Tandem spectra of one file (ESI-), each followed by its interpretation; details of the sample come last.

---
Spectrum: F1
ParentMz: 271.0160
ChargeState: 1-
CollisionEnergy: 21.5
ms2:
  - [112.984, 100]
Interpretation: Likely inorganic or metal-containing ion. Retention 37.2 min.

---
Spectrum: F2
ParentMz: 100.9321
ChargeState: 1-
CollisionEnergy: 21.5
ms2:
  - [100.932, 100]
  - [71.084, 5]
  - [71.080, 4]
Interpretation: Likely inorganic or metal-containing ion. A better scan would help confirm this. Retention 37.2 min.

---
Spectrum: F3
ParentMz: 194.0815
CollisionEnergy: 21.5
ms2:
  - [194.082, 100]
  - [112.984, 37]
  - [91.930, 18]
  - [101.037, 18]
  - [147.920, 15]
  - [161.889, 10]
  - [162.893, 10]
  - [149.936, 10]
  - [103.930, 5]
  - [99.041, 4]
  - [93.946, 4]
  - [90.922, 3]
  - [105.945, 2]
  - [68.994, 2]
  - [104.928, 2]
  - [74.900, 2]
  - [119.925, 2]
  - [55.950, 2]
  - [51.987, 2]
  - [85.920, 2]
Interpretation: Likely inorganic or metal-containing ion. A better scan would help confirm this. The spectrum may be mixed. Retention 37.2 min.

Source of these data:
Organism or sample type: Solanum lycopersicum
Acquired on: Thermo Q Exactive Plus Orbitrap
This injection: material: roots; method: C30 reversed phase, negative mode; extract: isopropanol/chloroform/methanol lipid extraction; strain: Moneymaker; treatment: control (no waterlogging)
Dataset: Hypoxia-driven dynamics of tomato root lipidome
